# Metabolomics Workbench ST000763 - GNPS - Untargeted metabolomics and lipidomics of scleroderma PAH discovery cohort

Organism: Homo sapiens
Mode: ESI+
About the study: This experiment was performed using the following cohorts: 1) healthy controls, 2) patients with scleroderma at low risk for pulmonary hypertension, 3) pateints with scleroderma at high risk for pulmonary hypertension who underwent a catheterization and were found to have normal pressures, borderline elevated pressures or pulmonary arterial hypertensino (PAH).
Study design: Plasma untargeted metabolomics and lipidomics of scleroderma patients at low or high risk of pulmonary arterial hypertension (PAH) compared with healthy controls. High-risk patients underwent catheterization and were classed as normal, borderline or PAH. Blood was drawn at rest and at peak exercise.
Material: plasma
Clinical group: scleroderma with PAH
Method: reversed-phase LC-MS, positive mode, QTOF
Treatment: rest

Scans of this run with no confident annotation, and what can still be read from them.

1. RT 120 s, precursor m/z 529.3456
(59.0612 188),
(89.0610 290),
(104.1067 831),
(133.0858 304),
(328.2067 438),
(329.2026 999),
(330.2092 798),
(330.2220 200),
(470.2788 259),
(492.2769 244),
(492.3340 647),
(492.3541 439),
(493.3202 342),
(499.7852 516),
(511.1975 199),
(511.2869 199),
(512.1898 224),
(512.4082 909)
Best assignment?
Fragments with one fitting formula: 104.1067 C5H14NO+, 59.0612 C2H7N2+.

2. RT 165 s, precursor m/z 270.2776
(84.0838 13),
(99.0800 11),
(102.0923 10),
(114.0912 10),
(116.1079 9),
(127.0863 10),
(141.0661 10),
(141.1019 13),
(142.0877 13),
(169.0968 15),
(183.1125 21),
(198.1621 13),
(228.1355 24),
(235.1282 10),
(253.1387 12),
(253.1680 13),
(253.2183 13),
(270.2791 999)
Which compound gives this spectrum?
Unknown.

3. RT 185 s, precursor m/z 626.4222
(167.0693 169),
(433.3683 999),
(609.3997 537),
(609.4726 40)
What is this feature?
C34H60NO9+; most likely C34H56O9 as [M+NH4]+. No structure assigned. (p = 0.90)

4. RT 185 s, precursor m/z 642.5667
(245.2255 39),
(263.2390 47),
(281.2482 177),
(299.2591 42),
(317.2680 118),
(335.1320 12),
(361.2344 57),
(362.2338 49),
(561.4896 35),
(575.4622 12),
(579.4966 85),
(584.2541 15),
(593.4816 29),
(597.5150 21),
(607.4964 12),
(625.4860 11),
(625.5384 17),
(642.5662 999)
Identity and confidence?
Ranked ion formulas (unconfirmed): C38H76NO6+, score 0.89. The first would be C38H72O6 as [M+NH4]+. Under C38H76NO6+: assigned ions: 579.4966 C36H67O5+, 317.2680 C18H37O4+, 299.2591 C18H35O3+, 281.2482 C18H33O2+.

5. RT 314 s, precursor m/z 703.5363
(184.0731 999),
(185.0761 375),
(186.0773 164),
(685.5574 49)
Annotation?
A weak lead: SM 33:2;O3, C38H75N2O7P, [M+H]+. (p = 0.57)

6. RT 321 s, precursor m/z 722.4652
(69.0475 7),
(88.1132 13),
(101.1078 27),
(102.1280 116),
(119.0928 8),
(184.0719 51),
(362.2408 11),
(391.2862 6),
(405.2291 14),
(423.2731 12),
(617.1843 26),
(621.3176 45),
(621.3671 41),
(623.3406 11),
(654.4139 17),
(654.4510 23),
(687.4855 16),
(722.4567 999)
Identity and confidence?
Fragments with one fitting formula: 102.1280 C6H16N+, 101.1078 C5H13N2+.

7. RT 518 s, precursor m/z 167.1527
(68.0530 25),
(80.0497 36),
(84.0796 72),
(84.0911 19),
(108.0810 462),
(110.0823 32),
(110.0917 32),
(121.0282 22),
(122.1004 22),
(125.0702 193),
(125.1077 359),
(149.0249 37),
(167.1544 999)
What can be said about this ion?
Fragments with one fitting formula: 125.1077 C7H13N2+, 108.0810 C7H10N+, 80.0497 C5H6N+.

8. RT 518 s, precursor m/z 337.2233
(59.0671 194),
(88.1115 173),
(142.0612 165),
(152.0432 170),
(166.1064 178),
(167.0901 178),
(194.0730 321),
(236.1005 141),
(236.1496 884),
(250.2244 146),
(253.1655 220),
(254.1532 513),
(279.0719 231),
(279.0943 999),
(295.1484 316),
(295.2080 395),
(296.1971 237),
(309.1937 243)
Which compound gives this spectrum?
Neutral losses: C2H4 to 309.1937. Fragments with one fitting formula: 88.1115 C5H14N+.

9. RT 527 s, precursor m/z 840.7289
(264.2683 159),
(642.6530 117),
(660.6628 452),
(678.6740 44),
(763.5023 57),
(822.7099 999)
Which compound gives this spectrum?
Fragment formulas: 660.6628 C44H86NO2+, 642.6530 C44H84NO+, 264.2683 C18H34N+. Ion formula C50H98NO8+; adduct and structure open.

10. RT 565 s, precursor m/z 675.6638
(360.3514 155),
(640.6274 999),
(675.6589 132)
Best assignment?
Best ion formula, uncertain: C45H87O3+. This ion alone may not settle the call.

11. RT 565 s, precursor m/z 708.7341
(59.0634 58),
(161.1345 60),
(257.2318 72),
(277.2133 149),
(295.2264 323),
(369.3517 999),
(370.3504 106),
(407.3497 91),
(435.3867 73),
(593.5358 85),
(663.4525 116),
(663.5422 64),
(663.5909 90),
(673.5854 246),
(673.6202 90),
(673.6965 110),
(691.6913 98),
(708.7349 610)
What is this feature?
Neutral losses: H2O + NH3 to 673.6965.

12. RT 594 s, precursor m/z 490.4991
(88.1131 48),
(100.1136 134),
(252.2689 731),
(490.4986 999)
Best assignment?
Ranked ion formulas (unconfirmed): C33H64NO+, score 0.14.

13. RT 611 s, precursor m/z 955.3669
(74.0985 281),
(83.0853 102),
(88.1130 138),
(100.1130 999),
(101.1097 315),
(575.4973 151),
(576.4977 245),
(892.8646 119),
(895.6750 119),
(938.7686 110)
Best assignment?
Fragments with one fitting formula: 100.1130 C6H14N+, 88.1130 C5H14N+, 83.0853 C6H11+.

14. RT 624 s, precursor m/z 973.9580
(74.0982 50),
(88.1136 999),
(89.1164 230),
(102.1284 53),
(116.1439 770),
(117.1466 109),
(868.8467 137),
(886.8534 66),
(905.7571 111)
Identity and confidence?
Fragments with one fitting formula: 116.1439 C7H18N+, 102.1284 C6H16N+.

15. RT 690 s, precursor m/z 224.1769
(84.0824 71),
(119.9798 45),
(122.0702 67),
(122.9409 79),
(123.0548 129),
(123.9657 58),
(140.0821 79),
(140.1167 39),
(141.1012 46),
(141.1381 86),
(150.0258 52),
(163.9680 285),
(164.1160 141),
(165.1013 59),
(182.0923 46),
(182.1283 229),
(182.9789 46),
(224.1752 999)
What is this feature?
Fragments with one fitting formula: 141.1381 C8H17N2+.

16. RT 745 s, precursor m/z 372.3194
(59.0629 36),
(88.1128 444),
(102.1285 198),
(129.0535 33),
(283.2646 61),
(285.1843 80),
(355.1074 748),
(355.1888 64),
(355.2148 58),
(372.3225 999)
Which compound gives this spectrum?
Fragments with one fitting formula: 102.1285 C6H16N+, 88.1128 C5H14N+.

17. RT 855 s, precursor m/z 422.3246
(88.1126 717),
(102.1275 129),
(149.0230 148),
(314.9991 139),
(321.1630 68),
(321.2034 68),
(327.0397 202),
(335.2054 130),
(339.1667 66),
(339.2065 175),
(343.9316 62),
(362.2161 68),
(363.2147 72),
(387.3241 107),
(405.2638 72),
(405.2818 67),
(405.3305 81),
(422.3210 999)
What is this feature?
Fragments with one fitting formula: 102.1275 C6H16N+, 88.1126 C5H14N+.

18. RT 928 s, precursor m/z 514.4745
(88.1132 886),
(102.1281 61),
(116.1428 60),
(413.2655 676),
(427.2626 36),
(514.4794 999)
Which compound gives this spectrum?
Fragments with one fitting formula: 116.1428 C7H18N+, 102.1281 C6H16N+.

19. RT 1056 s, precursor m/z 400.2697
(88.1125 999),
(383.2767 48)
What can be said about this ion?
Fragments with one fitting formula: 88.1125 C5H14N+. Ranked ion formulas (unconfirmed): C21H38NO6+, score 0.45.

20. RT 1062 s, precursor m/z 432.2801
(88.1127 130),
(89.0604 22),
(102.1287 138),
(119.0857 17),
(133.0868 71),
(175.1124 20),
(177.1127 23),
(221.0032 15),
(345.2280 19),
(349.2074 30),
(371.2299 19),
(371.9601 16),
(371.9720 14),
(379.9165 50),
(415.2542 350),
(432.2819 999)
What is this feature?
Neutral losses: NH3 to 415.2542. Best ion formula, uncertain: C18H42NO10+. The call may need more than this one scan. (p = 0.61)

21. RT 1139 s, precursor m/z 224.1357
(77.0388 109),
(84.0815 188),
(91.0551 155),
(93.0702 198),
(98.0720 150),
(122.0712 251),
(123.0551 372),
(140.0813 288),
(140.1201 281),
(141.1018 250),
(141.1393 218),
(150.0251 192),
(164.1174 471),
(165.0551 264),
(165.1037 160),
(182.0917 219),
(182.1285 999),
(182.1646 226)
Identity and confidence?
Fragments with one fitting formula: 141.1393 C8H17N2+, 84.0815 C5H10N+.
